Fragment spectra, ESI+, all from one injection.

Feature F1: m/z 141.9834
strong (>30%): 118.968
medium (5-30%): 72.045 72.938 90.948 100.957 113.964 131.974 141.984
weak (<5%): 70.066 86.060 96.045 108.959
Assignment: Reads as chromium adduct ion (CrC2H6N2O2+). Elutes at 664 s.

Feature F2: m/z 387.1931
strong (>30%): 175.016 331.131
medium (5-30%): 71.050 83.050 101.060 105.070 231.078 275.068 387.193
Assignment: Best ion formula, uncertain: C21H27N2O5+. Elutes at 665 s.

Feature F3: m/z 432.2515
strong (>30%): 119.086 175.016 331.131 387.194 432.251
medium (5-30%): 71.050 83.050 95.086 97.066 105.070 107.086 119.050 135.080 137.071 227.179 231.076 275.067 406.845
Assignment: By mass alone: 137.071 C7H9N2O+, 119.086 C9H11+, 107.086 C8H11+, 105.070 C8H9+, 95.086 C7H11+, 83.050 C5H7O+. Elutes at 665 s.

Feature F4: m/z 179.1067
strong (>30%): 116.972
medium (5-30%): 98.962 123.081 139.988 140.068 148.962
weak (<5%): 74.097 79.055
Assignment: Ion formula C11H15O2+; adduct and structure open. A better scan would help confirm this. Some main peaks are unassigned, so the spectrum may be mixed. Elutes at 666 s.

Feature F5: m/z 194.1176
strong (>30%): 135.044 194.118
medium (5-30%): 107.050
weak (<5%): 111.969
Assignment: Tentatively (4-carboxyphenyl)methyl-trimethylazanium, C[N+](C)(C)Cc1ccc(C(=O)O)cc1 or a related isomer (C11H16NO2, [M]+). Elutes at 667 s.
Assigned peaks: m/z 194.118 C11H16NO2+ precursor; m/z 135.044 C8H7O2+; m/z 107.050 C7H7O+
Ranked candidates for C11H16NO2 [M]+: (4-carboxyphenyl)methyl-trimethylazanium, C[N+](C)(C)Cc1ccc(C(=O)O)cc1 (0.49); (3-carboxyphenyl)methyl-trimethylazanium, C[N+](C)(C)Cc1cccc(C(=O)O)c1 (0.06); none of these (0.45)

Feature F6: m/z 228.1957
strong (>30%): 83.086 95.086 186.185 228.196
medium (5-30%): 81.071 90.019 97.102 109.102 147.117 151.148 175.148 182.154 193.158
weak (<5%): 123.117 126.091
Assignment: Ion C13H26NO2+, likely [M+H]+ of C13H25NO2; structure open. Elutes at 668 s.
Assigned peaks: m/z 228.196 C13H26NO2+ precursor; m/z 186.185 C11H24NO+; m/z 182.154 C11H20NO+; m/z 175.148 C13H19+; m/z 151.148 C11H19+; m/z 147.117 C11H15+; m/z 126.091 C7H12NO+; m/z 123.117 C9H15+; m/z 109.102 C8H13+; m/z 97.102 C7H13+; m/z 95.086 C7H11+; m/z 83.086 C6H11+; m/z 81.071 C6H9+

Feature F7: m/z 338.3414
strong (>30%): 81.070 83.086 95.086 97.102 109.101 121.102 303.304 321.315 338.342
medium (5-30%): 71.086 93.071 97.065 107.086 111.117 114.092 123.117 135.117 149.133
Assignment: Ion C22H44NO+, likely [M+H]+ of C22H43NO; structure open. Elutes at 669 s.
Assigned peaks: m/z 338.342 C22H44NO+ precursor; m/z 149.133 C11H17+; m/z 135.117 C10H15+; m/z 123.117 C9H15+; m/z 121.102 C9H13+; m/z 114.092 C6H12NO+; m/z 111.117 C8H15+; m/z 109.101 C8H13+; m/z 107.086 C8H11+; m/z 97.102 C7H13+; m/z 97.065 C6H9O+; m/z 95.086 C7H11+; m/z 93.071 C7H9+; m/z 83.086 C6H11+; m/z 81.070 C6H9+; m/z 71.086 C5H11+

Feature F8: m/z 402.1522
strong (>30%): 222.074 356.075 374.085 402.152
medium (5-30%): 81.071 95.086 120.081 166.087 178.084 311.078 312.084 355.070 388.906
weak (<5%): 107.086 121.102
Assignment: Best ion formula, uncertain: C19H25NNaO7+. This ion alone may not settle the call. Elutes at 669 s.
Assigned peaks: m/z 402.152 C19H25NNaO7+ precursor; m/z 312.084 C15H15NNaO5+; m/z 222.074 C9H13NNaO4+; m/z 178.084 C8H13NNaO2+; m/z 166.087 C9H12NO2+; m/z 121.102 C9H13+; m/z 120.081 C8H10N+; m/z 107.086 C8H11+; m/z 95.086 C7H11+; m/z 81.071 C6H9+

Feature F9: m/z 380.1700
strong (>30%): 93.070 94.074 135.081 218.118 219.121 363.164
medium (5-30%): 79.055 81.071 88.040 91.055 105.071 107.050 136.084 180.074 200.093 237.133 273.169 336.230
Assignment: Best ion formula, uncertain: C19H26NO7+. Elutes at 669 s.
Assigned peaks: m/z 218.118 C13H16NO2+; m/z 200.093 C9H14NO4+; m/z 135.081 C9H11O+; m/z 107.050 C7H7O+; m/z 105.071 C8H9+; m/z 93.070 C7H9+; m/z 91.055 C7H7+; m/z 88.040 C3H6NO2+; m/z 81.071 C6H9+; m/z 79.055 C6H7+

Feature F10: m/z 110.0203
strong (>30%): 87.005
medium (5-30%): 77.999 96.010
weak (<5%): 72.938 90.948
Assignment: Reads as magnesium adduct ion (MgC2H4N3O+). A better scan would help confirm this. Elutes at 670 s.

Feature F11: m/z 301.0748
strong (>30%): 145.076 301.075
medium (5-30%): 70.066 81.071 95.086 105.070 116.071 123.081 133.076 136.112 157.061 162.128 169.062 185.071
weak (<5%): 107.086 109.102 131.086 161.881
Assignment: By mass alone: 145.076 C9H9N2+, 131.086 C10H11+, 123.081 C8H11O+, 105.070 C8H9+, 95.086 C7H11+. Elutes at 673 s.

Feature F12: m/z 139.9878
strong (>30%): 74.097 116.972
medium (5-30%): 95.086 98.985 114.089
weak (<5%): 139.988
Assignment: Likely inorganic or metal-containing ion. A better scan would help confirm this. Elutes at 676 s.

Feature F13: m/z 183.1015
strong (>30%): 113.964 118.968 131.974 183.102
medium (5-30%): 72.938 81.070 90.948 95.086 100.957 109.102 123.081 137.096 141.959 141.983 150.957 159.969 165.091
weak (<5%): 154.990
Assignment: Ion formula C10H15O3+; adduct and structure open. Some main peaks are unassigned, so the spectrum may be mixed. Elutes at 676 s.

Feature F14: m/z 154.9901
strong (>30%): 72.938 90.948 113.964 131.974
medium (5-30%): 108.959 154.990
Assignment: Likely inorganic or metal-containing ion. Elutes at 677 s.

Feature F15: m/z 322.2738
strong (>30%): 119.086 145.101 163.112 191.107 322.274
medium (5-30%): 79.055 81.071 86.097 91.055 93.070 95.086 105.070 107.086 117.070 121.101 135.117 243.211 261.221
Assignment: Ion C20H36NO2+, likely [M+H]+ of C20H35NO2; structure open. Elutes at 677 s.
Assigned peaks: m/z 322.274 C20H36NO2+ precursor; m/z 261.221 C18H29O+; m/z 243.211 C18H27+; m/z 163.112 C11H15O+; m/z 145.101 C11H13+; m/z 135.117 C10H15+; m/z 121.101 C9H13+; m/z 119.086 C9H11+; m/z 117.070 C9H9+; m/z 107.086 C8H11+; m/z 105.070 C8H9+; m/z 95.086 C7H11+; m/z 93.070 C7H9+; m/z 91.055 C7H7+; m/z 86.097 C5H12N+; m/z 81.071 C6H9+; m/z 79.055 C6H7+

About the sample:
Acquired on: Q Exactive
Study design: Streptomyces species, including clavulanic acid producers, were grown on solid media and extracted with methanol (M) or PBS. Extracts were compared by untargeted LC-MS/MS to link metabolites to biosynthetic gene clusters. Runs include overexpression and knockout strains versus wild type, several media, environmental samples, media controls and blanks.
Extract: methanol
Run type: medium control
Project: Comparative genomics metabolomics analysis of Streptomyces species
